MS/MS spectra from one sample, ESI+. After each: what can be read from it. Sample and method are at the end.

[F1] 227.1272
55.054/0.140 = C4H7+
57.070/0.194 = C4H9+
67.054/0.114 = C5H7+
69.070/0.309 = C5H9+
71.049/0.078 = C4H7O+
71.085/0.116 = C5H11+
79.054/0.075 = C6H7+
81.070/0.188 = C6H9+
83.049/0.065 = C5H7O+
83.085/0.228 = C6H11+
85.065/0.070 = C5H9O+
93.070/0.139 = C7H9+
95.085/0.171 = C7H11+
97.065/0.089 = C6H9O+
97.101/0.181 = C7H13+
107.085/0.133 = C8H11+
109.101/0.127 = C8H13+
111.044/0.065 = C6H7O2+
111.080/0.076 = C7H11O+
111.117/0.071 = C8H15+
113.963/0.612
121.065/0.060 = C8H9O+
121.101/0.137 = C9H13+
128.034/0.083
131.974/0.433
135.117/0.156 = C10H15+ loss of C2H4O4
139.111/0.060 = C9H15O+ loss of C3H4O3
145.101/0.066 = C11H13+ loss of CH6O4
163.111/0.120 = C11H15O+ loss of CH2O2 + H2O
167.070/1.000 = C9H11O3+ loss of C3H8O
181.121/0.068 = C11H17O2+ loss of CH2O2
183.065/0.076 = C9H11O4+ loss of C3H8
191.107/0.077 = C12H15O2+ loss of 2 H2O
191.179/0.093
209.116/0.213 = C12H17O3+ loss of H2O
227.127/0.147 = C12H19O4+ precursor
Interpretation: Likely formula C12H18O4 ([M+H]+, ion C12H19O4+). Confidence 0.77. Elutes at 0.2 min.

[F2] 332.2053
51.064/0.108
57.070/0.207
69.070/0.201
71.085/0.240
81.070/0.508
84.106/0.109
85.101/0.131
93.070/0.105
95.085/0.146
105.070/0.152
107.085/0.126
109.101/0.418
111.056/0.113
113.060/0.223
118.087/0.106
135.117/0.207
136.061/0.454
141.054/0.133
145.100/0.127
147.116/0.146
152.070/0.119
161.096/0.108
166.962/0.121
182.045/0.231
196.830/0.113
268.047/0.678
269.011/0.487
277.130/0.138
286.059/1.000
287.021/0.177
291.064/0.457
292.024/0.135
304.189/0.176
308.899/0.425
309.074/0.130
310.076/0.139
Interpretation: Tentative composition C16H30NO6+. This scan alone may not settle the call. Elutes at 0.3 min.

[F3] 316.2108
84.081/0.036 = C5H10N+
85.065/0.046 = C5H9O+
97.028/0.038 = C5H5O2+
102.091/0.099 = C5H12NO+
115.039/0.034 = C5H7O3+
116.107/0.032 = C6H14NO+
123.117/0.059 = C9H15+
136.061/0.084
159.065/0.148 = C7H11O4+
176.091/0.200 = C7H14NO4+
216.122/0.696 = C10H18NO4+
217.126/0.042
316.211/1.000 = C16H30NO5+ precursor
Interpretation: [M+H]+ of C16H29NO5; best candidate, uncertain: COC(=O)CCC(=O)OCCN1C(C)(C)CC(O)CC1(C)C. Confidence 0.64. Elutes at 0.3 min.
Chance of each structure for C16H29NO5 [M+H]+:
COC(=O)CCC(=O)OCCN1C(C)(C)CC(O)CC1(C)C: 0.64
C=C(CC(=O)OC)OOCCN1C(C)(C)CC(O)CC1(C)C: 0.06
COC(=O)CCC(=O)OCCN1C(C)(C)CCC(O)C1(C)C: 0.03
something else: 0.27

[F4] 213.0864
57.070/0.315 = C4H9+
85.065/0.065 = C5H9O+
105.934/0.049
119.073/0.161 = C8H9N+•
123.945/0.053
128.950/0.305
131.073/0.050
132.057/0.245
146.961/0.334
148.977/0.047
149.961/0.067
153.054/0.050 = C8H9O3+ loss of CH4N2O
165.065/1.000 = C8H9N2O2+ loss of CH4O2
167.971/0.049
170.081/0.082 = C8H12NO3+ loss of HNCO
172.096/0.388
172.977/0.057
177.066/0.077 = C9H9N2O2+ loss of 2 H2O
195.076/0.411 = C9H11N2O3+ loss of H2O
213.089/0.075 = C9H13N2O4+ precursor
Interpretation: [M+H]+ of C9H12N2O4; best candidate, uncertain: NC(CO)C(O)c1ccc([N+](=O)[O-])cc1. Likely class: Benzene and substituted derivatives. Confidence 0.64. Elutes at 0.4 min.
Chance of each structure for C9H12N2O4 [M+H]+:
NC(CO)C(O)c1ccc([N+](=O)[O-])cc1: 0.64
something else: 0.36

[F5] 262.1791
67.054/0.022 = C5H7+
81.070/0.044 = C6H9+
91.054/0.025 = C7H7+
93.070/0.020 = C7H9+
95.085/0.051 = C7H11+
97.101/0.020 = C7H13+
105.070/0.036 = C8H9+
107.085/0.023 = C8H11+
109.101/0.035 = C8H13+
119.085/0.029 = C9H11+
121.101/0.031 = C9H13+
124.039/0.139 = C6H6NO2+
133.101/0.027 = C10H13+
138.055/0.042 = C7H8NO2+
144.997/0.059
147.117/0.031 = C11H15+
161.132/0.048 = C12H17+
166.085/0.053 = C9H12NO2+ loss of C7H12
177.091/0.054 = C11H13O2+ loss of C5H11N
178.094/0.057
189.090/0.024 = C12H13O2+ loss of C4H11N
192.101/0.035 = C11H14NO2+ loss of C5H10
205.085/0.039
206.089/0.054
216.017/0.057
216.073/0.019
217.049/0.052
217.085/0.050
218.089/0.035
219.065/0.040
234.084/0.027
244.068/0.033
245.080/0.041
245.225/0.023
249.034/0.093
262.179/1.000 = C16H24NO2+ precursor
Interpretation: The ion is C16H24NO2+. This scan alone may not settle the call. Confidence 0.90. Elutes at 0.3 min.
Chance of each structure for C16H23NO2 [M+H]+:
Betaprodine, CCC(=O)OC1(c2ccccc2)CCN(C)CC1C: 0.27
something else: 0.73

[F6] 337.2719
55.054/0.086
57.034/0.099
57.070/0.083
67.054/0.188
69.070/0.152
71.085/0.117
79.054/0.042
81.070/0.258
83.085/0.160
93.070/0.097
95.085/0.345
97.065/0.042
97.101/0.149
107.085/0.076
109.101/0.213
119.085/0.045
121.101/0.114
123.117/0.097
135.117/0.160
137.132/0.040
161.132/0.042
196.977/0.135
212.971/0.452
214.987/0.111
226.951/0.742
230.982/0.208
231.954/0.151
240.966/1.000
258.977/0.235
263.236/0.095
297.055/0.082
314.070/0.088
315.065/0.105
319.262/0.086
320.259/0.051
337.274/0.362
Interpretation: Tentative composition C21H37O3+. Some main peaks are unassigned, so the spectrum may be mixed. Elutes at 0.2 min.

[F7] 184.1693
69.033/0.013 = C4H5O+
70.065/0.021 = C4H8N+
81.070/0.021 = C6H9+
83.049/0.016 = C5H7O+
84.081/0.172 = C5H10N+
84.959/0.018
86.096/0.014 = C5H12N+ loss of C6H10O
93.070/0.023 = C7H9+ loss of C4H13NO
97.065/0.029 = C6H9O+ loss of C5H13N
102.091/0.317 = C5H12NO+ loss of C6H10
104.107/0.285 = C5H14NO+ loss of C6H8
110.096/0.013 = C7H12N+ loss of C4H10O
111.055/0.013
111.080/0.013 = C7H11O+ loss of C4H11N
121.064/0.026
121.101/0.020 = C9H13+ loss of C2H9NO
123.116/0.022 = C9H15+ loss of C2H7NO
125.059/0.125
128.107/0.055 = C7H14NO+ loss of C4H8
139.075/0.165
142.049/0.013
142.086/0.017
149.071/0.024
151.072/0.200
152.071/0.108
157.086/0.023
166.032/0.080
166.049/0.027
166.086/0.054
166.097/0.013
166.158/0.018 = C11H20N+ loss of H2O
167.069/0.093
167.082/0.016
170.092/0.019
184.169/1.000 = C11H22NO+ precursor
Interpretation: Tentative composition C11H22NO+. Confidence 0.69. Elutes at 0.3 min.

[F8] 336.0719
57.034/0.039 = C3H5O+
67.054/0.013 = C5H7+
69.070/0.015 = C5H9+
71.049/0.042 = C4H7O+
81.070/0.013 = C6H9+
95.049/0.042 = C6H7O+
99.044/0.048 = C5H7O2+
101.059/0.037 = C5H9O2+
117.054/0.015 = C5H9O3+
121.028/0.075 = C7H5O2+
123.055/0.271 = C6H7N2O+
158.973/0.012
161.095/0.013
163.112/0.012
180.101/0.014
186.038/0.298 = C6H5N5NaO+
201.019/0.043
229.087/0.014
229.958/0.068
257.080/0.080
258.084/0.027
270.041/0.035
271.045/0.100
272.078/0.124
288.052/0.036 = C10H11N5NaO2S+ loss of CH4O2
289.056/0.125
290.058/0.012
290.090/0.030
294.061/0.101
295.062/0.027
312.072/0.030
313.070/0.028
321.050/0.040 = C10H12N5NaO4S+•
336.073/1.000 = C11H15N5NaO4S+ precursor
Interpretation: Tentative composition C11H15N5NaO4S+. This ion alone may not settle the call. Confidence 0.59. Elutes at 0.4 min.

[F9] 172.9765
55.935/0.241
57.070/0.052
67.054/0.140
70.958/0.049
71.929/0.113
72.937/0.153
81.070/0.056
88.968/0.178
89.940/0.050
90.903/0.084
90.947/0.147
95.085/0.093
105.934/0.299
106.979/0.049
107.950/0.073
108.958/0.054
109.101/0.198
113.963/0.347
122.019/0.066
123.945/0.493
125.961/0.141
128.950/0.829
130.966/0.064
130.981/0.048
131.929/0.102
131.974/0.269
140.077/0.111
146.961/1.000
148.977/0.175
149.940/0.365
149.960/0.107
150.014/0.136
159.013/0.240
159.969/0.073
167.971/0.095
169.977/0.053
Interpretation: Reads as inorganic or metal-containing ion. Confidence 0.80. Elutes at 0.3 min.

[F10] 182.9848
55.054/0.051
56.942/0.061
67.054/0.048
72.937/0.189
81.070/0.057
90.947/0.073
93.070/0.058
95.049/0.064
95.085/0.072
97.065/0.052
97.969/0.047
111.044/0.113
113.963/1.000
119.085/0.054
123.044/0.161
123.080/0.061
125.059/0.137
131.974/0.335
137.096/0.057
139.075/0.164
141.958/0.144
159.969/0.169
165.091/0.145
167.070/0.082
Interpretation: Likely iron adduct ion: FeC5H7N2O2+. This scan alone may not settle the call. Confidence 0.92. Elutes at 0.2 min.

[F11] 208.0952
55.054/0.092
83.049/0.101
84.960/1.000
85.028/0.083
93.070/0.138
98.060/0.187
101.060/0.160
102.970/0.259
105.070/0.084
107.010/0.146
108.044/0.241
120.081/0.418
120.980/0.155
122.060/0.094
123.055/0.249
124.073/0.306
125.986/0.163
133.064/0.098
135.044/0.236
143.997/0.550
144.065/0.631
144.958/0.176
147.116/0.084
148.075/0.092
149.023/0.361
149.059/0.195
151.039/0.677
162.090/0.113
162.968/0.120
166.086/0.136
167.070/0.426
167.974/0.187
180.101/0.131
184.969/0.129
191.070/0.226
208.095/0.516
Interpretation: Mass differences fit NH3 to 191.070, CO to 180.101, C2H2O to 166.086, C3H9N to 149.023. By mass alone: 144.065 C6H10NO3+, 122.060 C7H8NO+, 120.081 C8H10N+, 108.044 C6H6NO+, 105.070 C8H9+, 101.060 C5H9O2+, 98.060 C5H8NO+, 93.070 C7H9+, 85.028 C4H5O2+, 83.049 C5H7O+, 55.054 C4H7+. No confident formula. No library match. Elutes at 0.3 min.

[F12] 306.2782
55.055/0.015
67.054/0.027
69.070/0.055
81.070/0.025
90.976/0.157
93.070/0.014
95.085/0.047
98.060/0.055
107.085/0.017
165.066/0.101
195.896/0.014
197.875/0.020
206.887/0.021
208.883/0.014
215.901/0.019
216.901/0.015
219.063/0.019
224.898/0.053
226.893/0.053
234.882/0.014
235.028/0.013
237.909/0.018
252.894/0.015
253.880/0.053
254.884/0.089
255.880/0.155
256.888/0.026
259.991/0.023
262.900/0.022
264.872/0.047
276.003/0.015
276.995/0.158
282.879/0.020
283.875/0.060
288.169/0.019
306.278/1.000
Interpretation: Tentative composition C20H36NO+. This scan alone may not settle the call. Elutes at 0.2 min.

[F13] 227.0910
67.054/0.052 = C5H7+
69.070/0.080 = C5H9+
70.065/0.052
71.049/0.054 = C4H7O+
79.054/0.049 = C6H7+
81.070/0.078 = C6H9+
83.085/0.049 = C6H11+
90.977/0.065
93.070/0.058 = C7H9+
95.085/0.097 = C7H11+
97.065/0.058 = C6H9O+
101.060/0.052 = C5H9O2+
107.085/0.064 = C8H11+
109.101/0.049 = C8H13+
121.101/0.070 = C9H13+
125.060/0.102 = C7H9O2+
135.117/0.077
139.075/0.073 = C8H11O2+ loss of C3H4O3
149.059/0.072 = C9H9O2+ loss of C2H6O3
150.091/0.049
151.074/0.051 = C9H11O2+ loss of C2H4O3
153.054/0.216 = C8H9O3+ loss of C3H6O2
163.112/0.103
165.090/0.089 = C10H13O2+ loss of CH2O3
167.070/1.000 = C9H11O3+ loss of C2H4O2
167.106/0.051
177.054/0.049 = C10H9O3+ loss of CH6O2
180.101/0.058
181.121/0.051
183.065/0.052 = C9H11O4+ loss of C2H4O
191.106/0.050
195.065/0.150 = C10H11O4+ loss of CH4O
208.096/0.052
208.133/0.131
209.117/0.131
227.091/0.266 = C11H15O5+ precursor
Interpretation: Likely formula C11H14O5 ([M+H]+, ion C11H15O5+). Confidence 0.81. Elutes at 0.4 min.

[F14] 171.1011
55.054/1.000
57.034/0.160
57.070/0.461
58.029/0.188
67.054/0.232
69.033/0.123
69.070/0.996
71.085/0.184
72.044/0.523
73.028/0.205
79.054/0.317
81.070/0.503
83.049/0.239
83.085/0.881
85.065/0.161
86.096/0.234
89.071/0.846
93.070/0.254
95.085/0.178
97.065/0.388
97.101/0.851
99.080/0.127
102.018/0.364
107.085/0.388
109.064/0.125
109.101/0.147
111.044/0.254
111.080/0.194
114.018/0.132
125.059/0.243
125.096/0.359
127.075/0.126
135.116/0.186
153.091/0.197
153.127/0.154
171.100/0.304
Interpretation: Mass differences fit CH2O2 to 125.096, C2H6O to 125.059, CH2O2 + H2O to 107.085, C2H2O3 to 97.101. By mass alone: 127.075 C7H11O2+, 125.096 C8H13O+, 125.059 C7H9O2+, 111.080 C7H11O+, 111.044 C6H7O2+, 109.101 C8H13+, 109.064 C7H9O+, 107.085 C8H11+, 99.080 C6H11O+, 97.101 C7H13+, 97.065 C6H9O+, 95.085 C7H11+, 93.070 C7H9+, 85.065 C5H9O+, 83.085 C6H11+, 83.049 C5H7O+, 81.070 C6H9+, 79.054 C6H7+, 73.028 C3H5O2+, 71.085 C5H11+, 69.070 C5H9+, 69.033 C4H5O+, 67.054 C5H7+, 57.070 C4H9+, 57.034 C3H5O+, 55.054 C4H7+. No confident formula. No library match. Elutes at 0.2 min.

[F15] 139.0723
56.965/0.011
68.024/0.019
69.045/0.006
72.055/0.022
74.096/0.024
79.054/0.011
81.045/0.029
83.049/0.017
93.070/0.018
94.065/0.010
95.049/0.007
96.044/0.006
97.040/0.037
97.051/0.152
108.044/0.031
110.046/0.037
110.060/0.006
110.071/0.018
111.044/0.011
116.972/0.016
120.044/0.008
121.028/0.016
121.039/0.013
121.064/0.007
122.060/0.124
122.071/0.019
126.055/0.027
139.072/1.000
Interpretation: Tentative composition C4H7N6+. Elutes at 0.3 min.

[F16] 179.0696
55.019/0.060
56.966/0.061
57.034/0.104
69.034/0.060 = C4H5O+
79.054/0.167 = C6H7+
81.033/0.060 = C5H5O+ loss of C5H6O2
81.070/0.065 = C6H9+ loss of C4H2O3
85.028/0.137 = C4H5O2+ loss of C6H6O
91.054/0.079 = C7H7+ loss of C3H4O3
95.049/0.302 = C6H7O+ loss of C4H4O2
95.085/0.061 = C7H11+ loss of C3O3
105.070/0.368 = C8H9+ loss of C2H2O3
107.049/0.194 = C7H7O+ loss of C3H4O2
109.064/0.067 = C7H9O+ loss of C3H2O2
114.971/0.089
119.049/0.119 = C8H7O+ loss of C2H4O2
119.085/0.064
120.044/0.320
121.065/0.062 = C8H9O+ loss of C2H2O2
123.044/0.065 = C7H7O2+ loss of C3H4O
124.039/0.062
128.986/0.100
133.064/0.487 = C9H9O+ loss of CH2O2
133.101/0.087
135.044/0.271 = C8H7O2+ loss of C2H4O
137.059/0.215 = C8H9O2+ loss of C2H2O
138.055/0.064
138.091/0.073
143.002/0.089
149.060/0.081 = C9H9O2+ loss of CH2O
150.091/0.127
151.075/0.127 = C9H11O2+ loss of CO
155.974/0.083
157.017/0.887
161.059/0.519 = C10H9O2+ loss of H2O
179.069/1.000 = C10H11O3+ precursor
Interpretation: Likely formula C10H10O3 ([M+H]+, ion C10H11O3+). Confidence 0.87. Elutes at 0.3 min.

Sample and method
MS platform: Q Exactive
Preparation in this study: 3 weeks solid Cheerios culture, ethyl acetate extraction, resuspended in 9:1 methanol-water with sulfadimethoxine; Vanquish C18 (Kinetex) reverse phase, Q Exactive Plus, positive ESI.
Time: 3 weeks
Extract: ethyl acetate
Material: fungal culture extract
Run type: medium control
Method: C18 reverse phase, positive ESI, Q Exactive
Title: Chemical and Genetic Fungal Diversity
Keywords: LCMS, ALTERNARIA
